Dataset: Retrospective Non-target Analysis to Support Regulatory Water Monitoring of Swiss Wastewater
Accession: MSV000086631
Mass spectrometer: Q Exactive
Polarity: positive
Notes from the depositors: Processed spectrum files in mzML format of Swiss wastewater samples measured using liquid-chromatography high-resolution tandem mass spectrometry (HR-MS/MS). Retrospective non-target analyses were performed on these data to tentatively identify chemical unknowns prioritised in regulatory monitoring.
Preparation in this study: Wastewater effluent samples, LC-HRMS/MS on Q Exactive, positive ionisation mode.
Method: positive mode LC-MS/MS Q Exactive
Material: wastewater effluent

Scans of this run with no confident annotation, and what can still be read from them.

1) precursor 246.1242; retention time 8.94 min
114.0917:100[C6H12NO+] 228.1237:23 186.1131:13 84.0810:7[C5H10N+] 85.0651:6[C5H9O+] 70.0655:6[C4H8N+] 96.0812:5[C6H10N+] 168.1023:3 156.1024:3 85.0282:2
Assignment: [M+H]+ of C13H15N3O2: 4-Acetamidoantipyrine, CC(=O)Nc1c(C)n(C)n(-c2ccccc2)c1=O. A better scan would help confirm this. (p = 0.91).
Possible structures for C13H15N3O2 [M+H]+ (probability): 4-Acetamidoantipyrine, CC(=O)Nc1c(C)n(C)n(-c2ccccc2)c1=O: 0.91 | something else: 0.09

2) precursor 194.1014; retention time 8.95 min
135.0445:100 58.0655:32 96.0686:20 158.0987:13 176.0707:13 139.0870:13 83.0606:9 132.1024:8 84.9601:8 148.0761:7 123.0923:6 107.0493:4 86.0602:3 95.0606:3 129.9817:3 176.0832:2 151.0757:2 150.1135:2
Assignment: Fragments with one fitting formula: 132.1024 C6H14NO2+, 83.0606 C4H7N2+, 58.0655 C3H8N+.

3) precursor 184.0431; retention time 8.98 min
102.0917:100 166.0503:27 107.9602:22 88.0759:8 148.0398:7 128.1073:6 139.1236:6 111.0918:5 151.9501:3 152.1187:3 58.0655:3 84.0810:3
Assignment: No confident match or formula.

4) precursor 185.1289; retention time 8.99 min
111.0445:100[C6H7O2+ loss of C3H10N2] 149.0601:48 137.0602:43 102.0915:39[C5H12NO+ loss of C4H5NO] 185.1289:29[C9H17N2O2+ (precursor)] 103.0951:29 123.0445:28 121.1011:26 108.9615:25 107.0860:24[C8H11+ loss of CH6N2O2] 112.0764:24[C6H10NO+ loss of C3H7NO] 121.0652:19[C8H9O+ loss of CH8N2O] 125.0966:18[C8H13O+ loss of CH4N2O] 167.0540:16 93.0702:15[C7H9+ loss of C2H8N2O2] 109.0653:15[C7H9O+ loss of C2H8N2O] 167.1077:13 69.0701:12[C5H9+]
Assignment: Ion formula probably C9H17N2O2+. (p = 0.89)

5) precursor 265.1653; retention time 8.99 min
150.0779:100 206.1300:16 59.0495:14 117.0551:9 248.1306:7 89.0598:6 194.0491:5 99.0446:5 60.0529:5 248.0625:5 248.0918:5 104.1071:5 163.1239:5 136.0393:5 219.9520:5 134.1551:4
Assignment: Ion formula C12H25O6+; adduct and structure open. A better scan would help confirm this. Some main peaks are unassigned, so the spectrum may be mixed.

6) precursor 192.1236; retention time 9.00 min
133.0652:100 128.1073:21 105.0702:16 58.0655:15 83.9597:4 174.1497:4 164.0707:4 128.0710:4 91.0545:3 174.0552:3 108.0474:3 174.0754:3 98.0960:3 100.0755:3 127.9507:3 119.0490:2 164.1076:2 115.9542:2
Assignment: Ion formula probably C8H18NO4+. The call may need more than this one scan.

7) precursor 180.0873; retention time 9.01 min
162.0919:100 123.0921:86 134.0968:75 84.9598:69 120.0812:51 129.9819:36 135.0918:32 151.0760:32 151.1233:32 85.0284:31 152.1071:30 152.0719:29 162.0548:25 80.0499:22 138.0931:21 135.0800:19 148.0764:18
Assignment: Unknown.

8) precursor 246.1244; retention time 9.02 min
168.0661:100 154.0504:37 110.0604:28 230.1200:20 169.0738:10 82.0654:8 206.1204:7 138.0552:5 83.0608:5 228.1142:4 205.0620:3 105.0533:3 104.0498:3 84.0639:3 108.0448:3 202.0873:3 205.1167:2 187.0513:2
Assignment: Ion formula C13H16N3O2+; adduct and structure open. A better scan would help confirm this. Some main peaks are unassigned, so the spectrum may be mixed.
